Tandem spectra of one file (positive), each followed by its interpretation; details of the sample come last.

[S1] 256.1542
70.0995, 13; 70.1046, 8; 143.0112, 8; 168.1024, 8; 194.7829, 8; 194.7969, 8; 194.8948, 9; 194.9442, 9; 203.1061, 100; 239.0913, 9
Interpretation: Tentative composition C13H22NO4+. RT 5.3 min.
Annotated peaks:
203.1061: C13H15O2+ (2 H2O + NH3 lost)
168.1024: C9H14NO2+ (C4H8O2 lost)

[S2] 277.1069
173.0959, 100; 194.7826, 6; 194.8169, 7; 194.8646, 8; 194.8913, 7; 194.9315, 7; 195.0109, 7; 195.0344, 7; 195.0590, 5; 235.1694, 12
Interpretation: Tentative composition C15H17O5+. RT 7.9 min.
Annotated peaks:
173.0959: C12H13O+

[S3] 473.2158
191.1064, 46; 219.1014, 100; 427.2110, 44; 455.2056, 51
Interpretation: Tentative composition C26H33O8+. RT 7.6 min.
Annotated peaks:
455.2056: C26H31O7+ (H2O lost)
427.2110: C25H31O6+ (CH2O2 lost)
219.1014: C13H15O3+
191.1064: C12H15O2+

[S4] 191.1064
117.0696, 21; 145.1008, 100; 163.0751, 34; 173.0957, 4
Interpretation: Ion C12H15O2+, likely [M+H]+ of C12H14O2; structure open. RT 7.6 min.
Annotated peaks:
163.0751: C10H11O2+ (C2H4 lost)
145.1008: C11H13+ (CH2O2 lost)
117.0696: C9H9+ (C3H6O2 lost)

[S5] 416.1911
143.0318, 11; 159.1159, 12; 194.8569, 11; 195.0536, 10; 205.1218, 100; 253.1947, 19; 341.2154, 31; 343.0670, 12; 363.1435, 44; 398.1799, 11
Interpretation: Ion C19H30NO9+, likely [M+NH4]+ of C19H26O9; structure open. RT 7.0 min.
Annotated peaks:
398.1799: C19H28NO8+ (H2O lost)
363.1435: C19H23O7+ (2 H2O + NH3 lost)
205.1218: C13H17O2+
159.1159: C12H15+

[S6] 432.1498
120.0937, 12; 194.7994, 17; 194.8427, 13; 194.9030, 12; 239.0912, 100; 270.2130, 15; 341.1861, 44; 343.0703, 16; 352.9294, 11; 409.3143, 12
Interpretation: Tentative composition C18H26NO11+. Much of the strong signal is not assigned to this ion. RT 4.3 min.

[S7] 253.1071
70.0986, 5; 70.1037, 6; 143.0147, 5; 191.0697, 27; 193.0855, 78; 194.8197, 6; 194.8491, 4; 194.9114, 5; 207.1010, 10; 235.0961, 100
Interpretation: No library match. Ranked ion formulas (unconfirmed): C13H17O5+ (49% of fragment height). Top candidate: [M+H]+ of C13H16O5. Under C13H17O5+: main product ions: 235.0961 C13H15O4+, 207.1010 C12H15O3+, 193.0855 C11H13O3+, 191.0697 C11H11O3+. Precursor loses H2O to 235.0961, C2H4O2 to 193.0855. RT 5.3 min.

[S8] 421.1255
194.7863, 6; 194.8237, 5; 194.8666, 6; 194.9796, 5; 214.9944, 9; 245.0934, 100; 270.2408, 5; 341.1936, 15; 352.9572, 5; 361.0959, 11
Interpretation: Ion C19H26KO8+, likely [M+K]+ of C19H26O8; structure open. Class: Organooxygen compounds. This ion alone may not settle the call. RT 8.9 min.
Annotated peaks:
245.0934: C13H18KO2+
214.9944: C6H8KO6+

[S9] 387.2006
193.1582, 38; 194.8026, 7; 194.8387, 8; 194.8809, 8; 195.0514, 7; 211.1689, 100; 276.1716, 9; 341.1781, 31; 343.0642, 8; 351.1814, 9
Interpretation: Ion C19H31O8+, likely [M+H]+ of C19H30O8; structure open. RT 5.8 min.
Annotated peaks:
211.1689: C13H23O2+
193.1582: C13H21O+

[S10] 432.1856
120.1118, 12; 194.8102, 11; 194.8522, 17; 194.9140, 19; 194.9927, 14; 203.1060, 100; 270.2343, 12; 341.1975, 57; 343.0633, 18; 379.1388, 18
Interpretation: Tentative composition C19H30NO10+. RT 5.3 min.

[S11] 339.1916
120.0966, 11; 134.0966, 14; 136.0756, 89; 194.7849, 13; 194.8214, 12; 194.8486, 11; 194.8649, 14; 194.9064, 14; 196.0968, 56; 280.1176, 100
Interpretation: Tentative composition C17H27N2O5+. This scan alone may not settle the call. RT 5.4 min.
Annotated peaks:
280.1176: C14H18NO5+ (C3H9N lost)
196.0968: C10H14NO3+
136.0756: C8H10NO+
134.0966: C9H12N+

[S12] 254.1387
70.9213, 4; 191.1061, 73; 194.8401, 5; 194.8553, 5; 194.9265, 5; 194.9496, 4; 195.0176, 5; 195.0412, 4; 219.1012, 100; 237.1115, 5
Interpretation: Tentative composition C13H20NO4+. This ion alone may not settle the call. RT 6.5 min.
Annotated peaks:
237.1115: C13H17O4+ (NH3 lost)
219.1012: C13H15O3+ (H2O + NH3 lost)
191.1061: C12H15O2+ (CH5NO2 lost)

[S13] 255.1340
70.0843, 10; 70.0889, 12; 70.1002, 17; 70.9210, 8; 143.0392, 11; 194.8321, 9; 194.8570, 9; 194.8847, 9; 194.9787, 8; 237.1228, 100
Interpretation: Tentative composition C12H19N2O4+. RT 3.3 min.
Annotated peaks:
237.1228: C12H17N2O3+ (H2O lost)
Ranked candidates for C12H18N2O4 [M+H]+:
pyrraline, NC(CCCCn1c(C=O)ccc1CO)C(=O)O: 0.17
not listed: 0.83

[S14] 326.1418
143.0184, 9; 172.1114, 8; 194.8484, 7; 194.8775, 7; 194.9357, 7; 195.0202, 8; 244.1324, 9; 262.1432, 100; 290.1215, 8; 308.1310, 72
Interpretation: Tentative composition C16H24NO4S+. RT 6.3 min.
Annotated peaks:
308.1310: C16H22NO3S+ (H2O lost)
262.1432: C15H20NO3+ (CH4OS lost)
244.1324: C15H18NO2+ (CH6O2S lost)
172.1114: C12H14N+

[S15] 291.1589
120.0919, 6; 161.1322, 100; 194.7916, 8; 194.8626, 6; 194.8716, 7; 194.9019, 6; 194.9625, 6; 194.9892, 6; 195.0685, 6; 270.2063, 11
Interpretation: Tentative composition C17H23O4+. RT 8.2 min.
Annotated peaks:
161.1322: C12H17+

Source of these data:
Organism or sample type: Homo sapiens
MS platform: LTQ Orbitrap
Study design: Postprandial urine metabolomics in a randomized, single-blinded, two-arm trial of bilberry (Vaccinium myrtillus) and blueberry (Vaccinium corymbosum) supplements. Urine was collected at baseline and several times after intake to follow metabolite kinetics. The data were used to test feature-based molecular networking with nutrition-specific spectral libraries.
Run details: method: positive ionization, DDA, LTQ Orbitrap; material: urine; treatment: bilberry (Vaccinium myrtillus) supplement; time: 24 h
Title: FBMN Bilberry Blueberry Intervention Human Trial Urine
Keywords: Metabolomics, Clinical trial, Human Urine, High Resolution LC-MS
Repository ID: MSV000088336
